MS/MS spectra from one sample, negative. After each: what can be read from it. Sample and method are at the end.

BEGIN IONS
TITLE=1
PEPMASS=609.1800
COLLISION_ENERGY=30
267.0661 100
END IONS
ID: Tentative composition C28H33O15-. RT 6.3 min.
Annotated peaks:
m/z 267.0661 C16H11O4-

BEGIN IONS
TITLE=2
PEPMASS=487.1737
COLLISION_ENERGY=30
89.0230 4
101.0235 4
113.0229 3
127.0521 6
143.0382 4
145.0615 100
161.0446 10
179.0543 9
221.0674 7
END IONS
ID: Ranked ion formulas (unconfirmed): C21H31N2O9S- (93% of fragment height). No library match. RT 6.2 min.

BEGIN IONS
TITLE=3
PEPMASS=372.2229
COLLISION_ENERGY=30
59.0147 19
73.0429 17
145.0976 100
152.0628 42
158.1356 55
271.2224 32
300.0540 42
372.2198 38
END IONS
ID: Ion C16H30N5O5-, likely [M-H]- of C16H31N5O5; structure open. This scan alone may not settle the call. RT 6.4 min.
Annotated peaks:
m/z 59.0147 C2H3O2-
m/z 145.0976 C6H13N2O2-
Candidates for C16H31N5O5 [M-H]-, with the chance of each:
CC(NC(=O)C(N)C(C)C)C(=O)NCC(=O)NC(CCCCN)C(=O)O (in silico) (14%)
other (86%)

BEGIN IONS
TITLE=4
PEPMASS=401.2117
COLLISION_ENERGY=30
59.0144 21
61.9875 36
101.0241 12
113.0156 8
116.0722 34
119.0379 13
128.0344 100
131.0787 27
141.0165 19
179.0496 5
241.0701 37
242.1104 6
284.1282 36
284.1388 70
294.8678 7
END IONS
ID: Small ions: 116.0722 C5H10NO2-, 59.0144 C2H3O2-. Formula: undetermined. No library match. RT 6.8 min.

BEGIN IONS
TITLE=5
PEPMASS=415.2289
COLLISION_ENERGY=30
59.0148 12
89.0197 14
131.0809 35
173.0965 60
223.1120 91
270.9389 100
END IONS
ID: Ion C17H31N6O6-, likely [M-H]- of C17H32N6O6; structure open. This scan alone may not settle the call. The spectrum may be mixed. RT 6.3 min.
Annotated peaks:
m/z 59.0148 C2H3O2-
m/z 173.0965 C12H13O-

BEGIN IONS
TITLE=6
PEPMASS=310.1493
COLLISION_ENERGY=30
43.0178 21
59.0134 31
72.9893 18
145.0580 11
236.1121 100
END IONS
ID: Small ions: 59.0134 C2H3O2-, 43.0178 C2H3O-. Ranked ion formulas (unconfirmed): C16H24NO3S- (85% of fragment height). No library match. RT 6.3 min.

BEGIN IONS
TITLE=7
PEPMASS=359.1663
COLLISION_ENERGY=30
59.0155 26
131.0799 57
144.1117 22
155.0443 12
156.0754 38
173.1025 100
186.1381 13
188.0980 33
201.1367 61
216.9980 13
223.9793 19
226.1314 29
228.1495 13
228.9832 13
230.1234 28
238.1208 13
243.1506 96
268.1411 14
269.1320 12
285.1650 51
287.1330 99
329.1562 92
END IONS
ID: Ion C13H23N6O6-, likely [M-H]- of C13H24N6O6; structure open. This scan alone may not settle the call. RT 6.6 min.
Annotated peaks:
m/z 59.0155 C2H3O2-
m/z 173.1025 C6H13N4O2- loss of C7H10N2O4
m/z 230.1234 C8H16N5O3- loss of C5H7NO3
m/z 238.1208 C11H16N3O3- loss of C2H7N3O3
m/z 268.1411 C11H18N5O3- loss of C2H5NO3
m/z 287.1330 C11H19N4O5- loss of C2H4N2O
m/z 329.1562 C12H21N6O5- loss of CH2O

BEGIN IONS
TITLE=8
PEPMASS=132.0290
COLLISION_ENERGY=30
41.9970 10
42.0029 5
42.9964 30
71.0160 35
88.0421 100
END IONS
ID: Tentatively Aspartic acid, NC(CC(=O)O)C(=O)O or a related isomer (C4H7NO4, [M-H]-). RT 6.4 min.
Annotated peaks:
m/z 41.9970 CNO- loss of C3H6O3
m/z 88.0421 C3H6NO2- loss of CO2
Candidates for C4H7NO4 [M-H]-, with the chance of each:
Aspartic acid, NC(CC(=O)O)C(=O)O (49%)
other (51%)

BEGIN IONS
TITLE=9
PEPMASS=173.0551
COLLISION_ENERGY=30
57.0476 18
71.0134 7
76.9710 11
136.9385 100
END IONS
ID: Tentative composition C6H9N2O4-. This ion alone may not settle the call. Much of the strong signal is not assigned to this ion. RT 6.2 min.

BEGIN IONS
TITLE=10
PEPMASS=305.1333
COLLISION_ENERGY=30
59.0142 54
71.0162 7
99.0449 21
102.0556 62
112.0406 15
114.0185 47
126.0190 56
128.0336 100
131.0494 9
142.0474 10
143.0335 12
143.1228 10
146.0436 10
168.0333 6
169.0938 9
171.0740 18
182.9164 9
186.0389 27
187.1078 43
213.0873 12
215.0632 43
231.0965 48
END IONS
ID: Tentative composition C12H21N2O7-. This ion alone may not settle the call. RT 6.6 min.
Annotated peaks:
m/z 59.0142 C2H3O2-
m/z 99.0449 C5H7O2-
m/z 102.0556 C4H8NO2-
m/z 112.0406 C5H6NO2- loss of C7H15NO5
m/z 114.0185 C4H4NO3- loss of C8H17NO4
m/z 126.0190 C5H4NO3- loss of C7H17NO4
m/z 128.0336 C5H6NO3- loss of C7H15NO4
m/z 131.0494 C9H7O- loss of C3H14N2O6
m/z 143.0335 C6H7O4- loss of C6H14N2O3
m/z 186.0389 C7H8NO5- loss of C5H13NO2
m/z 187.1078 C8H15N2O3- loss of C4H6O4
m/z 213.0873 C9H13N2O4- loss of C3H8O3
m/z 231.0965 C9H15N2O5- loss of C3H6O2

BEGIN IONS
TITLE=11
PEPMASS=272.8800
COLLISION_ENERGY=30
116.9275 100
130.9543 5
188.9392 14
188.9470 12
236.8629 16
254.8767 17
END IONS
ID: Reads as inorganic or metal-containing ion. RT 6.7 min.

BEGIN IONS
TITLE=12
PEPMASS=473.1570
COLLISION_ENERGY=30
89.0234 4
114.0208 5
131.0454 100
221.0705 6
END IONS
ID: Small ions: 114.0208 C4H4NO3-. Ranked ion formulas (unconfirmed): C23H25N2O9- (93% of fragment height); C24H29N2O4S2- (100% of fragment height). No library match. RT 6.2 min.

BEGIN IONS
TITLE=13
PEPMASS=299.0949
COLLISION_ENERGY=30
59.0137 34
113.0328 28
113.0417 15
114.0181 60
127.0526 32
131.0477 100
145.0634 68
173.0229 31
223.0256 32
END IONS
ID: Small ions: 114.0181 C4H4NO3-, 59.0137 C2H3O2-. Formula: undetermined. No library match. RT 6.3 min.

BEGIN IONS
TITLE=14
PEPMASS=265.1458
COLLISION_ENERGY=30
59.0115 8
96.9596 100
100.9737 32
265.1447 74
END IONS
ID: Tentative composition C12H25O4S-. RT 6.2 min.
Annotated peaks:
m/z 96.9596 HO4S- loss of C12H24
m/z 265.1447 C12H25O4S- precursor
Candidates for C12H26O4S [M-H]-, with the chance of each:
Dodecyl sulfate, CCCCCCCCCCCCOS(=O)(=O)O (30%)
other (70%)

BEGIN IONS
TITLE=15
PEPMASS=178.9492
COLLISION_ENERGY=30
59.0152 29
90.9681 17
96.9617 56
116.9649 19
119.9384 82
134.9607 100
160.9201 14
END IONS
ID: Reads as inorganic or metal-containing ion. RT 6.8 min.

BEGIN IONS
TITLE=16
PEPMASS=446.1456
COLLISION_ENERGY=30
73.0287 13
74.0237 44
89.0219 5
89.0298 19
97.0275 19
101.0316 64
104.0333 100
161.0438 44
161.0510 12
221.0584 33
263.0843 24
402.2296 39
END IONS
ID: Small ions: 104.0333 C3H6NO3-, 74.0237 C2H4NO2-, 73.0287 C3H5O2-. Possible markers: 74.0237 (glycinate). Ranked ion formulas (unconfirmed): C19H28NO9S- (87% of fragment height). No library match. RT 6.3 min.

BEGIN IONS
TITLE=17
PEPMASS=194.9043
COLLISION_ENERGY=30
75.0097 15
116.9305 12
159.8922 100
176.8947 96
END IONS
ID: Reads as inorganic or metal-containing ion. RT 6.2 min.

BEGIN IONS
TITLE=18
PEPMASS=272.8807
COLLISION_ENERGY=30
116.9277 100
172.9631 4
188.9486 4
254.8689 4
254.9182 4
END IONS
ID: Reads as inorganic or metal-containing ion. This scan alone may not settle the call. RT 6.7 min.

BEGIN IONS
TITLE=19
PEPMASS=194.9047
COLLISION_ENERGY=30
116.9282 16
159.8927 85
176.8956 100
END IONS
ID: Reads as inorganic or metal-containing ion. RT 6.4 min.

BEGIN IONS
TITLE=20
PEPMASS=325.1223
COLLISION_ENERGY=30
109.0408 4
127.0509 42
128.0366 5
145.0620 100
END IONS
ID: Neutral losses: C6H12O6 to 145.0620. Ranked ion formulas (unconfirmed): C15H21N2O4S- (95% of fragment height); C11H21N2O9- (95% of fragment height). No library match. RT 6.4 min.

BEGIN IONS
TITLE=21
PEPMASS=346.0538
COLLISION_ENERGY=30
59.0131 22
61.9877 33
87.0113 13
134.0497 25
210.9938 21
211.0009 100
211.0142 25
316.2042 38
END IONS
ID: Tentative composition C10H13N5O7P-. RT 6.5 min.
Annotated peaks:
m/z 59.0131 C2H3O2-

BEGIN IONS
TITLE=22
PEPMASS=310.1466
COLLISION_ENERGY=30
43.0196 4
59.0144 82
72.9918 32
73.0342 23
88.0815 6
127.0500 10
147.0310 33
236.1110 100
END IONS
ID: Small ions: 72.9918 C2HO3-, 59.0144 C2H3O2-. Formula: undetermined. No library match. RT 6.2 min.

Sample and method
MS platform: ABI Sciex 6600 TripleTOF
This injection: method: HILIC, negative mode; run type: pooled QC; sample source: holobiont; chromatography: HILIC; ACQUITY UPLC BEH Amide (100 x 2.1mm,1.7um); material: Holobiont
Dataset: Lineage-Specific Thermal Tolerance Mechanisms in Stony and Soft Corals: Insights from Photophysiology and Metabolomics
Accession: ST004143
